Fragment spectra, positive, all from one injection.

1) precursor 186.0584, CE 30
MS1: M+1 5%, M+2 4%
m/z 186.0583: 100 C8H12NO2S+ (precursor)
m/z 106.0653: 6 C7H8N+ (loss of CH4O2S)
m/z 168.0479: 2 C8H10NOS+ (loss of H2O)
m/z 93.0574: 1 C6H7N+•
ID: Best ion formula, uncertain: C8H12NO2S+. The call may need more than this one scan. Confidence 0.78. Retention time: 5.6 min.

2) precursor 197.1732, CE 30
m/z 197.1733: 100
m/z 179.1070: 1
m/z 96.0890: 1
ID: Composition C12H22NO+; not identified further. What was isolated is the M+1 isotope of that ion. Retention time: 5.6 min.

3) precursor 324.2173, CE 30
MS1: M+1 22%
m/z 149.0235: 100 C8H5O3+ (loss of C10H25NO)
m/z 205.0853: 18
m/z 304.2068: 4
ID: C18H30NO4+; most likely C18H26O4 as [M+NH4]+. No structure assigned. Likely class: Benzene and substituted derivatives. Confidence 0.83. Retention time: 5.6 min.
Candidates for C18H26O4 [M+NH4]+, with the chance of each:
  1-O-butyl 2-O-hexyl benzene-1,2-dicarboxylate, CCCCCCOC(=O)c1ccccc1C(=O)OCCCC (12%)
  not listed (88%)

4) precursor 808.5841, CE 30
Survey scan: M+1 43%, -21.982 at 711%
m/z 146.9820: 100 C2H5NaO4P+
m/z 808.5841: 85 C44H84NNaO8P+ (precursor)
m/z 625.5175: 60
m/z 749.5099: 53 C41H75NaO8P+ (loss of C3H9N)
m/z 86.0966: 40 C5H12N+
m/z 603.5349: 20
m/z 95.0857: 8 C7H11+
m/z 81.0700: 8 C6H9+
m/z 465.2381: 5 C23H39NaO6P+
m/z 109.1014: 4 C8H13+
m/z 71.0732: 4
m/z 71.0857: 3
ID: C44H84NNaO8P+; most likely C44H84NO8P as [M+Na]+. No structure assigned. Likely class: Glycerophospholipids. Confidence 0.72. Retention time: 5.7 min.

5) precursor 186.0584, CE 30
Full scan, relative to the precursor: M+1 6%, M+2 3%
m/z 186.0584: 100 C8H12NO2S+ (precursor)
m/z 106.0653: 6 C7H8N+ (loss of CH4O2S)
m/z 168.0480: 2 C8H10NOS+ (loss of H2O)
m/z 93.0573: 1 C6H7N+•
ID: Best ion formula, uncertain: C8H12NO2S+. The call may need more than this one scan. Confidence 0.78. Retention time: 5.7 min.

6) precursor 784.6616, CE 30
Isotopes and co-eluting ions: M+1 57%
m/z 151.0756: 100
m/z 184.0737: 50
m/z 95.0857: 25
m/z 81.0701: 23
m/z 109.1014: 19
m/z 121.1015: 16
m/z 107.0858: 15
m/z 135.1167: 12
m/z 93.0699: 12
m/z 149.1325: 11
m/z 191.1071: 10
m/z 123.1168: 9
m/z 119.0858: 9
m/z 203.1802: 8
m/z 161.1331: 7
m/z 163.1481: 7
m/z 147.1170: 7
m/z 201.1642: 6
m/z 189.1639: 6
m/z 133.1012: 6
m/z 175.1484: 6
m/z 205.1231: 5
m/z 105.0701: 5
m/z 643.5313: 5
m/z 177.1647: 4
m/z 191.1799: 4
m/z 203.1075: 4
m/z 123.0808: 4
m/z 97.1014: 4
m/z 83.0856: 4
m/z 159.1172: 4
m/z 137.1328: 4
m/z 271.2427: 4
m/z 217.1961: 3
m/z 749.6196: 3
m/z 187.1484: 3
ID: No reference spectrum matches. No confident formula. Fragments with one fitting formula: 163.1481 C12H19+, 161.1331 C12H17+, 151.0756 C9H11O2+, 149.1325 C11H17+, 147.1170 C11H15+, 135.1167 C10H15+, 133.1012 C10H13+, 123.1168 C9H15+, 121.1015 C9H13+, 119.0858 C9H11+, 109.1014 C8H13+, 107.0858 C8H11+, 105.0701 C8H9+, 95.0857 C7H11+, 93.0699 C7H9+, 81.0701 C6H9+. Retention time: 5.7 min.

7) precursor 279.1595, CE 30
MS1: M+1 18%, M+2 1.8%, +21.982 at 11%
m/z 149.0236: 100 C8H5O3+ (loss of C8H18O)
ID: Tentatively Dibutyl phthalate, CCCCOC(=O)c1ccccc1C(=O)OCCCC or a related isomer (C16H22O4, [M+H]+). Likely class: Benzene and substituted derivatives. Confidence 0.61. Retention time: 5.7 min.
Candidates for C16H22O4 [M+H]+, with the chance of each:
  Dibutyl phthalate, CCCCOC(=O)c1ccccc1C(=O)OCCCC (48%)
  Diisobutyl phthalate, CC(C)COC(=O)c1ccccc1C(=O)OCC(C)C (7%)
  Octyl hydrogen phthalate, CCCCCCCCOC(=O)c1ccccc1C(=O)O (5%)
  MEHP, CCCCC(CC)COC(=O)c1ccccc1C(=O)O (4%)
  not listed (36%)

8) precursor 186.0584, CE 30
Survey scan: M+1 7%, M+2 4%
m/z 186.0583: 100 C8H12NO2S+ (precursor)
m/z 106.0653: 6 C7H8N+ (loss of CH4O2S)
m/z 168.0479: 2 C8H10NOS+ (loss of H2O)
m/z 93.0575: 1 C6H7N+•
ID: Best ion formula, uncertain: C8H12NO2S+. The call may need more than this one scan. Confidence 0.84. Retention time: 5.7 min.

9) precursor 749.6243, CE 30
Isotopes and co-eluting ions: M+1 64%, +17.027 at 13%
m/z 151.0756: 100 C9H11O2+
m/z 749.6237: 42 C53H81O2+ (precursor)
m/z 81.0700: 24 C6H9+
m/z 95.0857: 23 C7H11+
m/z 109.1014: 18 C8H13+
m/z 121.1014: 14 C9H13+
m/z 107.0856: 13 C8H11+
m/z 191.1068: 12 C12H15O2+
m/z 123.1170: 12 C9H15+
m/z 149.1326: 12 C11H17+
m/z 135.1169: 11 C10H15+
m/z 161.1327: 9 C12H17+
m/z 163.1484: 8 C12H19+
m/z 147.1168: 8 C11H15+
m/z 93.0700: 8 C7H9+
m/z 175.1486: 8 C13H19+
m/z 133.1015: 7 C10H13+
m/z 203.1073: 6 C13H15O2+
m/z 189.1643: 6 C14H21+
m/z 119.0856: 6 C9H11+
m/z 159.1168: 6 C12H15+
m/z 205.1223: 5 C13H17O2+
m/z 203.1794: 5 C15H23+
m/z 137.1326: 5 C10H17+
m/z 187.1485: 5 C14H19+
m/z 189.0916: 5 C12H13O2+
m/z 201.1645: 5 C15H21+
m/z 105.0700: 5 C8H9+
m/z 177.0911: 5 C11H13O2+
m/z 173.1326: 4 C13H17+
m/z 217.1222: 4 C14H17O2+
m/z 177.1638: 4
m/z 83.0857: 4
m/z 79.0544: 4
m/z 229.1949: 4
m/z 145.1011: 3
ID: Best ion formula, uncertain: C53H81O2+. Likely class: Prenol lipids. Confidence 0.76. Retention time: 5.7 min.
Candidates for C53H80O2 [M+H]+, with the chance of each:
  Plastoquinone, CC(C)=CCCC(C)=CCCC(C)=CCCC(C)=CCCC(C)=CCCC(C)=CCCC(C)=CCCC(C)=CCCC(C)=CCC1=CC(=O)C(C)=C(C)C1=O (23%)
  CC(C)=CCCC(C)=CCCC(C)=CCCC(C)=CCCC(C)=CCCC=C(C)CCC(C)=CCCC(C)=CCCC(C)=CCC1=CC(=O)C(C)=C(C)C1=O (4%)
  not listed (73%)

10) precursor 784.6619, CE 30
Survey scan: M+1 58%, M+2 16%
m/z 151.0756: 100 C9H11O2+
m/z 184.0737: 30
m/z 81.0700: 23 C6H9+
m/z 95.0857: 23 C7H11+
m/z 109.1012: 18 C8H13+
m/z 121.1014: 14 C9H13+
m/z 135.1169: 13 C10H15+
m/z 107.0857: 12 C8H11+
m/z 191.1069: 10 C12H15O2+
m/z 149.1325: 9 C11H17+
m/z 123.1171: 9 C9H15+
m/z 93.0700: 9 C7H9+
m/z 147.1168: 8 C11H15+
m/z 133.1012: 7 C10H13+
m/z 203.1796: 6 C15H23+
m/z 161.1332: 6 C12H17+
m/z 105.0702: 6 C8H9+
m/z 119.0857: 6 C9H11+
m/z 175.1481: 6 C13H19+
m/z 163.1487: 5 C12H19+
m/z 189.1644: 5 C14H21+
m/z 159.1168: 4 C12H15+
m/z 177.0915: 4 C11H13O2+
m/z 173.1333: 4
m/z 79.0546: 4
m/z 271.2419: 4
m/z 749.6205: 4
m/z 177.1641: 4
m/z 123.0807: 4
m/z 205.1224: 3
m/z 145.1014: 3
m/z 97.1012: 3
m/z 137.1327: 3
m/z 86.0967: 3
m/z 187.1483: 3
ID: Best ion formula, uncertain: C53H86NO3+. Confidence 0.58. Retention time: 5.7 min.

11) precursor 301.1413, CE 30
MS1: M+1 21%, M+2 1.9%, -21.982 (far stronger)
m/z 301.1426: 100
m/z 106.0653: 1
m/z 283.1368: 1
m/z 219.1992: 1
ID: Composition C16H22NaO4+; not identified further. Another ion of the same compound would help confirm this. Retention time: 5.7 min.

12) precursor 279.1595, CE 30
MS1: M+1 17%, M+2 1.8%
m/z 149.0235: 100 C8H5O3+ (loss of C8H18O)
ID: Tentatively Dibutyl phthalate, CCCCOC(=O)c1ccccc1C(=O)OCCCC or a related isomer (C16H22O4, [M+H]+). Likely class: Benzene and substituted derivatives. Confidence 0.64. Retention time: 5.7 min.
Candidates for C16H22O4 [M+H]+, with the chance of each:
  Dibutyl phthalate, CCCCOC(=O)c1ccccc1C(=O)OCCCC (48%)
  Diisobutyl phthalate, CC(C)COC(=O)c1ccccc1C(=O)OCC(C)C (7%)
  Octyl hydrogen phthalate, CCCCCCCCOC(=O)c1ccccc1C(=O)O (5%)
  MEHP, CCCCC(CC)COC(=O)c1ccccc1C(=O)O (4%)
  not listed (36%)

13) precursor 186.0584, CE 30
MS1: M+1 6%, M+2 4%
m/z 186.0583: 100 C8H12NO2S+ (precursor)
m/z 106.0653: 6 C7H8N+ (loss of CH4O2S)
m/z 168.0478: 2 C8H10NOS+ (loss of H2O)
m/z 93.0575: 1 C6H7N+•
ID: Best ion formula, uncertain: C8H12NO2S+. The call may need more than this one scan. Confidence 0.84. Retention time: 5.7 min.

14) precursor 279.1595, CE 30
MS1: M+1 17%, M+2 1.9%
m/z 149.0235: 100 C8H5O3+ (loss of C8H18O)
ID: Tentatively Dibutyl phthalate, CCCCOC(=O)c1ccccc1C(=O)OCCCC or a related isomer (C16H22O4, [M+H]+). Likely class: Benzene and substituted derivatives. Confidence 0.64. Retention time: 5.8 min.
Candidates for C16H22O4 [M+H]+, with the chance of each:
  Dibutyl phthalate, CCCCOC(=O)c1ccccc1C(=O)OCCCC (48%)
  Diisobutyl phthalate, CC(C)COC(=O)c1ccccc1C(=O)OCC(C)C (7%)
  Octyl hydrogen phthalate, CCCCCCCCOC(=O)c1ccccc1C(=O)O (5%)
  MEHP, CCCCC(CC)COC(=O)c1ccccc1C(=O)O (4%)
  not listed (36%)

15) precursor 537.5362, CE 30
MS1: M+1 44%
m/z 282.2795: 100 C18H36NO+
m/z 310.3107: 28 C20H40NO+
m/z 254.2481: 28 C16H32NO+
m/z 281.2955: 27 C18H37N2+
m/z 299.3060: 26 C18H39N2O+
m/z 537.5356: 20 C34H69N2O2+ (precursor)
m/z 253.2640: 8 C16H33N2+
m/z 309.3264: 7 C20H41N2+
m/z 271.2746: 7 C16H35N2O+
m/z 327.3369: 6 C20H43N2O+
ID: Tentatively N-[2-(hexadecanoylamino)ethyl]hexadecanamide, CCCCCCCCCCCCCCCC(=O)NCCNC(=O)CCCCCCCCCCCCCCC or a related isomer (C34H68N2O2, [M+H]+). Likely class: Fatty Acyls. Confidence 0.57. Retention time: 5.8 min.
Candidates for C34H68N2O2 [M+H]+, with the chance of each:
  N-[2-(hexadecanoylamino)ethyl]hexadecanamide, CCCCCCCCCCCCCCCC(=O)NCCNC(=O)CCCCCCCCCCCCCCC (57%)
  CCCCCCCCCCCCCCCCCC(=O)NCCNC(=O)CCCCCCCCCCCCC (in silico) (4%)
  not listed (39%)

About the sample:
Organism: Arabidopsis thaliana
Instrument: Thermo Q Exactive HF hybrid Orbitrap
Sample: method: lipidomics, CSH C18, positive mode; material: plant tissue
Title: Arabidopsis Nit1 knockout metabolomics
